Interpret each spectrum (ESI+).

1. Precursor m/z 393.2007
{"mz": [178.0508, 192.0662, 234.1131, 235.1164], "I": [610, 172, 999, 112], "ion": ["C9H8NO3+", "C10H10NO3+", "C13H16NO3+", ""]}
Annotation: Ion formula probably C20H29N2O6+. Observed at 4.0 min.

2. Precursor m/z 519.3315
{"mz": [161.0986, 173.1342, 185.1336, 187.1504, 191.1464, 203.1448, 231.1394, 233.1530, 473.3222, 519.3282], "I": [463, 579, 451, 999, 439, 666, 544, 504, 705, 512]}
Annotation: Low-mass fragments fit 173.1342 C13H17+. Observed at 4.1 min.

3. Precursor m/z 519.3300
{"mz": [185.1339, 187.1505, 191.1416, 203.1437, 205.1584, 215.1439, 231.1419, 233.1543, 267.1609, 519.3324], "I": [285, 470, 253, 300, 289, 300, 287, 501, 374, 999], "ion": ["C14H17+", "C14H19+", "", "C14H19O+", "C14H21O+", "C15H19O+", "", "C15H21O2+", "C15H23O4+", "precursor"]}
Annotation: [M+H]+ of C30H46O7; a weak lead is CC1(C)CCC2(C(=O)O)CCC3(C)C(=CC(=O)C4C5(C)CC(O)C(O)C(C)(CO)C5CCC43C)C2C1O or something close to it. Observed at 4.1 min.
Chance of each structure for C30H46O7 [M+H]+: CC1(C)CCC2(C(=O)O)CCC3(C)C(=CC(=O)C4C5(C)CC(O)C(O)C(C)(CO)C5CCC43C)C2C1O (14%); none of these (86%)

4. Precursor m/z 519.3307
{"mz": [171.1184, 173.1350, 185.1352, 187.1488, 191.1429, 203.1436, 233.1537, 267.1624, 455.3208, 519.3330], "I": [234, 421, 429, 505, 245, 423, 242, 273, 214, 999], "ion": ["C13H15+", "", "", "C14H19+", "C13H19O+", "C14H19O+", "C15H21O2+", "C15H23O4+", "C29H43O4+ (loss of CH2O2 + H2O)", "precursor"]}
Annotation: Ion formula probably C30H47O7+. Observed at 4.4 min.

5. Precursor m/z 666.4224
{"mz": [100.1175, 210.1485, 247.1804, 275.1749, 276.1789, 357.2148, 388.2581, 389.2619, 501.3429, 502.3435], "I": [516, 86, 474, 999, 178, 88, 595, 166, 457, 150], "ion": ["", "", "", "", "", "C16H29N4O5+", "C17H34N5O5+", "", "", ""]}
Annotation: Likely formula C37H55N5O6 ([M+H]+, ion C37H56N5O6+). Class: Carboxylic acids and derivatives. Observed at 4.5 min.

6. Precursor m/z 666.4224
{"mz": [100.1172, 247.1805, 248.1850, 275.1754, 276.1776, 357.2169, 388.2578, 389.2606, 501.3428, 502.3474], "I": [475, 485, 96, 999, 164, 108, 579, 152, 467, 142], "ion": ["", "", "", "", "", "", "C17H34N5O5+", "", "", ""]}
Annotation: Likely formula C37H55N5O6 ([M+H]+, ion C37H56N5O6+). Class: Carboxylic acids and derivatives. Observed at 4.5 min.

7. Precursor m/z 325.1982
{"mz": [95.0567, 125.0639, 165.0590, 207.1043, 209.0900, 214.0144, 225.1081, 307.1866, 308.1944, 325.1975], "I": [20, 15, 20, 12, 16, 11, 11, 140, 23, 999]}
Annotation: Ion formula probably C16H30NaO5+. This scan alone may not settle the call. Observed at 4.5 min.

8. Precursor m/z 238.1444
{"mz": [109.0700, 119.0898, 136.1156, 148.0782, 150.1308, 178.1243, 179.1276, 238.1442], "I": [92, 45, 231, 148, 57, 999, 165, 83], "ion": ["", "", "", "", "", "C11H16NO+ (loss of C2H4O2)", "", "precursor"]}
Annotation: Likely formula C13H19NO3 ([M+H]+, ion C13H20NO3+). This scan alone may not settle the call. Observed at 4.7 min.

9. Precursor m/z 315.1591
{"mz": [159.0823, 161.0633, 171.0817, 173.0644, 187.0767, 188.0773, 199.0774, 213.0909, 269.1558, 315.1611], "I": [65, 46, 89, 49, 999, 113, 148, 219, 50, 67], "ion": ["C11H11O+", "", "C12H11O+", "", "C12H11O2+", "", "C13H11O2+", "C14H13O2+", "C18H21O2+ (loss of CH2O2)", "precursor"]}
Annotation: Tentatively CC(=O)c1ccc2c(c1)C(=O)CC1C(C)(C(=O)O)CCCC21C (C19H22O4, [M+H]+). Class: Prenol lipids. Observed at 4.7 min.
Chance of each structure for C19H22O4 [M+H]+: CC(=O)c1ccc2c(c1)C(=O)CC1C(C)(C(=O)O)CCCC21C (58%); none of these (42%)

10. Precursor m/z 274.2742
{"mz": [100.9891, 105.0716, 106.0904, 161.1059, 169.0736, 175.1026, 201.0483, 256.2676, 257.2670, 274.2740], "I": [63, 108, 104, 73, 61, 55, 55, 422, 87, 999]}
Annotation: The ion is C16H36NO2+. Observed at 5.0 min.

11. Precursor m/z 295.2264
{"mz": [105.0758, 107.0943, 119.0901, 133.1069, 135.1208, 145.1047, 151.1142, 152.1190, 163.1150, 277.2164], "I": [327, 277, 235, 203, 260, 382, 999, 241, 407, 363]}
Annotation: The ion is C18H31O3+. Much of the strong signal is not assigned to this ion. Observed at 5.1 min.

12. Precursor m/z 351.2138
{"mz": [109.1074, 133.1039, 147.1176, 163.1098, 207.1004, 208.1091, 222.1233, 245.1105, 263.1261, 264.1275], "I": [157, 102, 108, 130, 999, 94, 370, 117, 829, 197], "ion": ["", "", "C11H15+", "C9H16NaO+", "C10H16NaO3+", "", "", "", "C13H20NaO4+ (loss of C5H12O)", ""]}
Annotation: Tentatively the lipid FA 18:2;O3 (C18H32O5, [M+Na]+). This scan alone may not settle the call. Observed at 5.2 min.

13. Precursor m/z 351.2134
{"mz": [163.1122, 205.1164, 207.0998, 208.1043, 222.1193, 254.1427, 263.1219, 264.1281, 273.1035, 351.2097], "I": [56, 93, 999, 111, 55, 55, 153, 76, 87, 83], "ion": ["C11H15O+", "", "C10H16NaO3+", "", "", "", "", "", "", ""]}
Annotation: Tentatively the lipid FA 18:2;O3 (C18H32O5, [M+Na]+). This scan alone may not settle the call. Observed at 5.2 min.

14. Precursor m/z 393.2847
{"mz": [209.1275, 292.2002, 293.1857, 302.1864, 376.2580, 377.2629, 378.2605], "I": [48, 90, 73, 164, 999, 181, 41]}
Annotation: Ion formula probably C21H37N4O3+. This ion alone may not settle the call. Observed at 5.2 min.

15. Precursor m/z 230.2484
{"mz": [107.0544, 133.0692, 135.0847, 144.0572, 148.0889, 169.0799, 212.2039, 212.2371, 213.2400, 230.2490], "I": [34, 42, 37, 36, 46, 38, 57, 517, 61, 999], "ion": ["", "", "", "", "", "", "", "C14H30N+ (loss of H2O)", "", "precursor"]}
Annotation: Ion formula probably C14H32NO+. Observed at 5.3 min.

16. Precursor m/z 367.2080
{"mz": [170.1185, 205.1199, 207.0999, 208.1054, 221.1165, 224.1314, 242.1395, 333.2018], "I": [46, 56, 999, 121, 107, 75, 64, 94], "ion": ["", "C11H18NaO2+", "C10H16NaO3+", "", "C11H18NaO3+", "", "", ""]}
Annotation: Likely formula C18H32O6 ([M+Na]+, ion C18H32NaO6+). This scan alone may not settle the call. Observed at 5.3 min.

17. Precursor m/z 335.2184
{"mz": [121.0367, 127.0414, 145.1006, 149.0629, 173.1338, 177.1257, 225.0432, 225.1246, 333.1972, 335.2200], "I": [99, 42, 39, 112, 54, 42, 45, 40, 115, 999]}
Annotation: Ion formula probably C18H32NaO4+. This scan alone may not settle the call. Observed at 5.4 min.

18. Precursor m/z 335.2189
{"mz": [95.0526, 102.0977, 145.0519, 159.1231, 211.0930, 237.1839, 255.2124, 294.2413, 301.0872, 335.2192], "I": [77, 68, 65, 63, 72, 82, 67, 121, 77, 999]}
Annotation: Ion formula probably C18H32NaO4+. This scan alone may not settle the call. Observed at 5.5 min.

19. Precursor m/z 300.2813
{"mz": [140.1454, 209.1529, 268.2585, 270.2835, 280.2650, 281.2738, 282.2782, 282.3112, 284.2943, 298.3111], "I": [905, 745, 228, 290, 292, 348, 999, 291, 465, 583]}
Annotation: Losses from the precursor: CH4O to 268.2585. Observed at 5.5 min.

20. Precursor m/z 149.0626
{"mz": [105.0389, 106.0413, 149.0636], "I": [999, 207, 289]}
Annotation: Ion formula probably C6H13O2S+. This scan alone may not settle the call. Much of the strong signal is not assigned to this ion. Observed at 5.6 min.

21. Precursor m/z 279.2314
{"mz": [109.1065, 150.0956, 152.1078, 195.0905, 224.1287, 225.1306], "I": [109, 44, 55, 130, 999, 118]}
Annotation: Ion formula probably C18H31O2+. Much of the strong signal is not assigned to this ion. Observed at 6.0 min.

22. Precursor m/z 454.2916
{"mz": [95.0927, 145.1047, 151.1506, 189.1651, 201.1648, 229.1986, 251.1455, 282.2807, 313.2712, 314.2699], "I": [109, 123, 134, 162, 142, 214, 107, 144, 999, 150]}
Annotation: Ion formula probably C21H45NO7P+. Observed at 6.0 min.

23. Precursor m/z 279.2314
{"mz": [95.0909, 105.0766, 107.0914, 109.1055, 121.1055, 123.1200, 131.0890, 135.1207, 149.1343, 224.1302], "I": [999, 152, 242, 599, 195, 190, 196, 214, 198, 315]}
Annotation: The ion is C18H31O2+. This scan alone may not settle the call. Much of the strong signal is not assigned to this ion. Observed at 6.0 min.

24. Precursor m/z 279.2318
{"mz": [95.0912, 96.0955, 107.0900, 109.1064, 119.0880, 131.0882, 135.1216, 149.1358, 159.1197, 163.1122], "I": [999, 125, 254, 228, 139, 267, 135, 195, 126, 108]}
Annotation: The ion is C18H31O2+. This scan alone may not settle the call. Much of the strong signal is not assigned to this ion. Observed at 6.1 min.

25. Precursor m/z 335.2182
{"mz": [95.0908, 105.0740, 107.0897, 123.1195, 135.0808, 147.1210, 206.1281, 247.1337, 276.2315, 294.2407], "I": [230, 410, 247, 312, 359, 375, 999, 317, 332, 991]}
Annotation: Ion formula probably C18H32NaO4+. This scan alone may not settle the call. Much of the strong signal is not assigned to this ion. Observed at 6.1 min.

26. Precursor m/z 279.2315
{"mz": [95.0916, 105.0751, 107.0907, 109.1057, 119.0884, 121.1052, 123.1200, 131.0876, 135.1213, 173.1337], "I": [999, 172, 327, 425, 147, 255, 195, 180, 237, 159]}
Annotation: The ion is C18H31O2+. This scan alone may not settle the call. Much of the strong signal is not assigned to this ion. Observed at 6.1 min.

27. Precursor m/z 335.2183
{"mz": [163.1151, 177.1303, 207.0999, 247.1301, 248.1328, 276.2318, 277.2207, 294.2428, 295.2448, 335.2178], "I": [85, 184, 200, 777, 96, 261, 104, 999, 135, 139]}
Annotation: The ion is C18H32NaO4+. Much of the strong signal is not assigned to this ion. Observed at 6.2 min.

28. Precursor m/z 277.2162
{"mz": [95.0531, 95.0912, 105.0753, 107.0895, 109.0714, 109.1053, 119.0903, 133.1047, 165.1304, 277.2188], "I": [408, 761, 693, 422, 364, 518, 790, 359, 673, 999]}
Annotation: The ion is C18H29O2+. Much of the strong signal is not assigned to this ion. Observed at 6.3 min.

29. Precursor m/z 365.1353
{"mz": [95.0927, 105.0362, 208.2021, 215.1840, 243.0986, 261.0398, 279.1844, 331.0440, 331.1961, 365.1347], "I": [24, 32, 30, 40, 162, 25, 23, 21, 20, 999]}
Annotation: Ion formula probably C20H22NaO5+. Observed at 6.3 min.

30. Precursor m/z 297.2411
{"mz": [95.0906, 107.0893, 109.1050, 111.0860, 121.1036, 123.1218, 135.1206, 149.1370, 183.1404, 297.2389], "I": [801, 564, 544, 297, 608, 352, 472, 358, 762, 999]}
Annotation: Unknown. Observed at 6.5 min.

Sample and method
Source: Trachymyrmex septentrionalis
MS platform: impact
Preparation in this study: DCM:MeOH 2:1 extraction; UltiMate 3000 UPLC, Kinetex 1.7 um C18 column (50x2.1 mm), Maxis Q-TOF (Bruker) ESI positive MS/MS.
Treatment: Trichoderma sp. JKS1879
Extract: dichloromethane-methanol 2:1
Project: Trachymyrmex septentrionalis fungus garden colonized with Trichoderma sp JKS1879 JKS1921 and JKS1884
